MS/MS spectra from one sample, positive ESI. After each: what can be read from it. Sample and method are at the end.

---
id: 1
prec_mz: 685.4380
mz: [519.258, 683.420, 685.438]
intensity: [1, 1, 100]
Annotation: Ion formula C42H63NaO4P+; adduct and structure open. Another ion of the same compound would help confirm this. RT 491 s.

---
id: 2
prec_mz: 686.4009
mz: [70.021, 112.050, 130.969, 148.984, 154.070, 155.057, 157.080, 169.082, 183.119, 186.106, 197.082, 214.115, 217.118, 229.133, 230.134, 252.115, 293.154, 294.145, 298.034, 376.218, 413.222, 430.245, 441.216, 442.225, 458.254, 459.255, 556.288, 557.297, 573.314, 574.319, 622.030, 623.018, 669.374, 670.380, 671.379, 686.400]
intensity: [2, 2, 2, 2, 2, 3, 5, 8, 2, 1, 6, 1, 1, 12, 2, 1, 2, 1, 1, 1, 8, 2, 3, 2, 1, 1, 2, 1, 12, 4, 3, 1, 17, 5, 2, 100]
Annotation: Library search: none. No formula scored well. Neutral losses: NH3 to 669.374. Low-mass fragments fit 112.050 C4H6N3O+. RT 182 s.

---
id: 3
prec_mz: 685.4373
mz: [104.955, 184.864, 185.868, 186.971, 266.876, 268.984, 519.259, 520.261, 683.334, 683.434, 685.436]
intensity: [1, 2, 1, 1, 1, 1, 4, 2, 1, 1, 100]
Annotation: Best ion formula, uncertain: C42H63NaO4P+. Another ion of the same compound would help confirm this. RT 433 s.

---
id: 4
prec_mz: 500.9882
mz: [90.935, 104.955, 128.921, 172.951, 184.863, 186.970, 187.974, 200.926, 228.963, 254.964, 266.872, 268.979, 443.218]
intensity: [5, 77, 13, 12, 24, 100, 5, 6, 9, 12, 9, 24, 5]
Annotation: Reads as inorganic or metal-containing ion. RT 376 s.

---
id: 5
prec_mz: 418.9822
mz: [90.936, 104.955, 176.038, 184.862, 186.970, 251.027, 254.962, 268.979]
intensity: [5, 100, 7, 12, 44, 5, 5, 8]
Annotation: Reads as inorganic or metal-containing ion. RT 366 s.

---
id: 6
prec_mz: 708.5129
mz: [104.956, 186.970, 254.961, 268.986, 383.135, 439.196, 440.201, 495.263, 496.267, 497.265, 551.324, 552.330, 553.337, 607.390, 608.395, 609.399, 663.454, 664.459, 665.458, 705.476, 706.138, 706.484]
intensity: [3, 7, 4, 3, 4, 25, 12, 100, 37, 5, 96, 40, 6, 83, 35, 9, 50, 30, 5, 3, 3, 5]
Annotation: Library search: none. Formula candidates: C37H76NO7P2+, score 0.11. Neutral losses: C2H7N to 663.454. RT 509 s.

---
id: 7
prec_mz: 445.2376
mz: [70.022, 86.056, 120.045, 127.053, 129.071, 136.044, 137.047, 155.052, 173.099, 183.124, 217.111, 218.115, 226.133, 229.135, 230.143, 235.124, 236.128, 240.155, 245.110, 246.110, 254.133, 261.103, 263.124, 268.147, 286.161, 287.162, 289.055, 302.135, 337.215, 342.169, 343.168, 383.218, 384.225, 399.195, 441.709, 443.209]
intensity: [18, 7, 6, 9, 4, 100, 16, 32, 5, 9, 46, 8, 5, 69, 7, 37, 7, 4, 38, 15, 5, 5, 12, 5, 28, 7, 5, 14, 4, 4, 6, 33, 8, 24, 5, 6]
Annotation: Probably not a sample metabolite as such: magnesium adduct ion, MgC17H38N2O8Na+. RT 203 s.

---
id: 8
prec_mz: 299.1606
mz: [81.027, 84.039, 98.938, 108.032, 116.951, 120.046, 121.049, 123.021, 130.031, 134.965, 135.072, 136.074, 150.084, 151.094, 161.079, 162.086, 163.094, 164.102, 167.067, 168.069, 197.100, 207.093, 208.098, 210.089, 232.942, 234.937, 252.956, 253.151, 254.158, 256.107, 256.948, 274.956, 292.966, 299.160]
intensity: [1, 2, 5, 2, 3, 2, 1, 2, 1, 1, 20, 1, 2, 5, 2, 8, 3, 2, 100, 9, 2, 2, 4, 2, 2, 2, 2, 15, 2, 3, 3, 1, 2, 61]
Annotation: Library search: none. Formula candidates: C14H23N2O5+, score 0.26. RT 207 s.

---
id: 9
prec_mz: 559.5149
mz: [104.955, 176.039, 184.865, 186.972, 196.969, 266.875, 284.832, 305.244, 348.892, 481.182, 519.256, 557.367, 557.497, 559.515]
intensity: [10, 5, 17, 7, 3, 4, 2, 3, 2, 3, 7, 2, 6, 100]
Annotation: Reads as inorganic or metal-containing ion. RT 455 s.

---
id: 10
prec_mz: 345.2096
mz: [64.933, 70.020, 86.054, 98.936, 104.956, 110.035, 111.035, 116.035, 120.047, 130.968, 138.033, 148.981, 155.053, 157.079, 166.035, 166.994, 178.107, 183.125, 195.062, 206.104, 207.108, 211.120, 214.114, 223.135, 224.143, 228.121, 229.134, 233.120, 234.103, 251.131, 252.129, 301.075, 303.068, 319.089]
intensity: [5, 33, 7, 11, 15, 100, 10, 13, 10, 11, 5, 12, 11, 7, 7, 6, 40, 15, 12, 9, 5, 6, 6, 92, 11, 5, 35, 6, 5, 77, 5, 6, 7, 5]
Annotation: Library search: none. No formula scored well. Low-mass fragments fit 116.035 C4H6NO3+, 110.035 C4H4N3O+. RT 195 s.

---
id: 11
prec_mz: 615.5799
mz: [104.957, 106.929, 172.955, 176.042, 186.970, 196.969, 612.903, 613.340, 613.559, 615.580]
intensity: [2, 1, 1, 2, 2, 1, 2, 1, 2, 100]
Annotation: Reads as inorganic or metal-containing ion. RT 529 s.

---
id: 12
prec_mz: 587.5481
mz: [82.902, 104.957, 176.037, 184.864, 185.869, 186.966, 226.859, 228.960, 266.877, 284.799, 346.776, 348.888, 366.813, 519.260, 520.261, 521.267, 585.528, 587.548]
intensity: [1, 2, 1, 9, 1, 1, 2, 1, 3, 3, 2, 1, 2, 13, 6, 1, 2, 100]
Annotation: Reads as inorganic or metal-containing ion. This scan alone may not settle the call. RT 416 s.

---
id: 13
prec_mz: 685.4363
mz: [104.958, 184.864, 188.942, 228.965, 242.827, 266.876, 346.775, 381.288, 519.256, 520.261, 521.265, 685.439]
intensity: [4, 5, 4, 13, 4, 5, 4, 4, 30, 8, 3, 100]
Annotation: Ion formula C42H63NaO4P+; adduct and structure open. Another ion of the same compound would help confirm this. RT 381 s.

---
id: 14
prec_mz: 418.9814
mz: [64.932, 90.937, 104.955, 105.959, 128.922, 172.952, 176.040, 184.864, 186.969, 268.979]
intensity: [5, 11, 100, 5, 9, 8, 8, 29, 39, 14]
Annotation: Reads as inorganic or metal-containing ion. RT 388 s.

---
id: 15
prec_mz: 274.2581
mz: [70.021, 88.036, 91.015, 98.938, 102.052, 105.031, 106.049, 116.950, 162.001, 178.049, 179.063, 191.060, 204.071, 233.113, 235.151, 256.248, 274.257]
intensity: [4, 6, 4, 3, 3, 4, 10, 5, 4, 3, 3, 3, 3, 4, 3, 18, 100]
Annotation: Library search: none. No formula scored well. Neutral losses: H2O to 256.248. RT 256 s.

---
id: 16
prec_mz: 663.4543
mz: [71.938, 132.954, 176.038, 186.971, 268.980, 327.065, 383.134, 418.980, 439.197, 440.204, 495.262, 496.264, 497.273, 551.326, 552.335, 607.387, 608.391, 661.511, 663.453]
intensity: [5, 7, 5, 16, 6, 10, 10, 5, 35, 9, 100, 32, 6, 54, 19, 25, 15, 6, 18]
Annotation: Best ion formula, uncertain: C42H64O4P+. This spectrum alone may not be enough to confirm it. RT 510 s.

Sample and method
Organism: Paenibacillus
Mass spectrometer: impact HD
Preparation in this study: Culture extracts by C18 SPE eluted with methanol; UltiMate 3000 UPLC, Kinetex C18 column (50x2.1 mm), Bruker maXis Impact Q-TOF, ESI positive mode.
This injection: medium: BHI; material: bacterial culture extract; time: 96 h
Data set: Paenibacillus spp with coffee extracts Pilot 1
